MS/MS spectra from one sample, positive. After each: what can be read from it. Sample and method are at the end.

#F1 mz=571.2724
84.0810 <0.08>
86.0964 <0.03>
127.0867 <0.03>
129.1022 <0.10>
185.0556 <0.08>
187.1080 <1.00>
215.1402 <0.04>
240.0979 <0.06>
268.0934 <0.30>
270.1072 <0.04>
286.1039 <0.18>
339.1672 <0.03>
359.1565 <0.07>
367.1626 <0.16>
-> Ion C24H39N6O10+, likely [M+H]+ of C24H38N6O10; structure open. Observed at 1.5 min.
Peaks: 367.1626 = C16H23N4O6+; 359.1565 = C14H23N4O7+; 286.1039 = C11H16N3O6+; 268.0934 = C11H14N3O5+; 240.0979 = C10H14N3O4+; 187.1080 = C8H15N2O3+; 185.0556 = C7H9N2O4+; 129.1022 = C6H13N2O+; 84.0810 = C5H10N+

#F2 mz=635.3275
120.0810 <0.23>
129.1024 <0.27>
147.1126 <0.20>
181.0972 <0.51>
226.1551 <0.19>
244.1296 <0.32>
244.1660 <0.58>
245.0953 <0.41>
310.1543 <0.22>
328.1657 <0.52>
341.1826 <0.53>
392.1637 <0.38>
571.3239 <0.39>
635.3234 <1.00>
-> By mass alone: 147.1126 C6H15N2O2+, 129.1024 C6H13N2O+, 120.0810 C8H10N+. Often a marker: 120.0810 (phenylalanine immonium); isomers are possible. Observed at 1.5 min.

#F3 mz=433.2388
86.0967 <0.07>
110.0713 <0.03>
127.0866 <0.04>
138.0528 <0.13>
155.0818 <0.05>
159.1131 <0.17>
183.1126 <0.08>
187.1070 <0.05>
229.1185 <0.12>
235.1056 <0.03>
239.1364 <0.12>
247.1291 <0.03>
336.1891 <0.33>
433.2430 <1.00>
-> By mass alone: 159.1131 C7H15N2O2+, 155.0818 C7H11N2O2+, 110.0713 C5H8N3+, 86.0967 C5H12N+. Often a marker: 86.0967 (leucine or isoleucine immonium); isomers are possible. Observed at 1.6 min.

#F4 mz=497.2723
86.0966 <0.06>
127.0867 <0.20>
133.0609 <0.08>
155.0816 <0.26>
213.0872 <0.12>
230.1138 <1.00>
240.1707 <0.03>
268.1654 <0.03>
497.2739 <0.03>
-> Tentatively CCC(C)C(NC(=O)C1CCCN1C(=O)CN)C(=O)N1CCCC1C(=O)NC(CC(N)=O)C(=O)O or a related isomer (C22H36N6O7, [M+H]+). Observed at 1.6 min.
Peaks: 497.2739 = C22H37N6O7+ (precursor); 230.1138 = C9H16N3O4+; 213.0872 = C9H13N2O4+; 155.0816 = C7H11N2O2+; 133.0609 = C4H9N2O3+; 127.0867 = C6H11N2O+; 86.0966 = C5H12N+
Ranked candidates for C22H36N6O7 [M+H]+: CCC(C)C(NC(=O)C1CCCN1C(=O)CN)C(=O)N1CCCC1C(=O)NC(CC(N)=O)C(=O)O, p=30%; CC(C)CC(NC(=O)C1CCCN1C(=O)CN)C(=O)N1CCCC1C(=O)NC(CC(N)=O)C(=O)O (in silico), p=10%; other, p=60%

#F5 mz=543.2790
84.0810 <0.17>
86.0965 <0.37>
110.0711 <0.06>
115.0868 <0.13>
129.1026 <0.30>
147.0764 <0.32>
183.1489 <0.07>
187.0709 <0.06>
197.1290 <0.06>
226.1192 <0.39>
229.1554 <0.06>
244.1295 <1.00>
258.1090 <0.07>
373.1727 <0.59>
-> Ion C23H39N6O9+, likely [M+H]+ of C23H38N6O9; structure open. Observed at 1.6 min.
Peaks: 373.1727 = C15H25N4O7+; 258.1090 = C10H16N3O5+; 244.1295 = C10H18N3O4+; 229.1554 = C11H21N2O3+; 226.1192 = C10H16N3O3+; 197.1290 = C10H17N2O2+; 187.0709 = C7H11N2O4+; 183.1489 = C10H19N2O+; 147.0764 = C5H11N2O3+; 129.1026 = C6H13N2O+; 115.0868 = C5H11N2O+; 110.0711 = C5H8N3+; 86.0965 = C5H12N+; 84.0810 = C5H10N+

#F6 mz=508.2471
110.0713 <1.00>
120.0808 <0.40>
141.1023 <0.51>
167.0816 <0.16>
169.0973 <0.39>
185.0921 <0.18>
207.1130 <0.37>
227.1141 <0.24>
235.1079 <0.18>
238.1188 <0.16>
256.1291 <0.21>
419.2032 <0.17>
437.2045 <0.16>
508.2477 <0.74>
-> By mass alone: 120.0808 C8H10N+. Often a marker: 120.0808 (phenylalanine immonium); isomers are possible. Tentative formulas, best first: C25H38N3O6S+ (96% of fragment height). Observed at 1.7 min.

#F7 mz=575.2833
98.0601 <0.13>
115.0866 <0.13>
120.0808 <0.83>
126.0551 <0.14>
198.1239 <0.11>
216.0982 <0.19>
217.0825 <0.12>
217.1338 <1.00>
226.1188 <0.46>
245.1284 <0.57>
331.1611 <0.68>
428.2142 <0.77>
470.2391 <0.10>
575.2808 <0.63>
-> Likely NC(=O)CCC(NC(=O)C1CCCN1C(=O)C1CCCN1C(=O)C(N)Cc1ccccc1)C(=O)NC(CO)C(=O)O or a close isomer (C27H38N6O8, [M+H]+). Class: Polypeptides. Observed at 1.7 min.
Peaks: 575.2808 = C27H39N6O8+ (precursor); 470.2391 = C24H32N5O5+; 428.2142 = C18H30N5O7+; 331.1611 = C13H23N4O6+; 245.1284 = C14H17N2O2+; 226.1188 = C10H16N3O3+; 217.1338 = C13H17N2O+; 216.0982 = C8H14N3O4+; 198.1239 = C9H16N3O2+; 126.0551 = C6H8NO2+; 120.0808 = C8H10N+; 115.0866 = C5H11N2O+; 98.0601 = C5H8NO+
Ranked candidates for C27H38N6O8 [M+H]+: NC(=O)CCC(NC(=O)C1CCCN1C(=O)C1CCCN1C(=O)C(N)Cc1ccccc1)C(=O)NC(CO)C(=O)O, p=78%; other, p=22%

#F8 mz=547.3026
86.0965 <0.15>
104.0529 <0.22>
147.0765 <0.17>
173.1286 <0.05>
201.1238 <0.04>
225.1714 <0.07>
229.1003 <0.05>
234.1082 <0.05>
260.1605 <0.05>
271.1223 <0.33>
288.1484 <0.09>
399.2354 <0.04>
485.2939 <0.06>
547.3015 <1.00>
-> By mass alone: 147.0765 C5H11N2O3+, 86.0965 C5H12N+. Often a marker: 86.0965 (leucine or isoleucine immonium); isomers are possible. Observed at 1.7 min.

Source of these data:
Species: Bacillus subtilis
Mass spectrometer: Q-Exactive
Sample metadata: genotype: surfactin (srf) knockout
Study: SystemWide MS course MZmine-GNPS tutorial Test Data
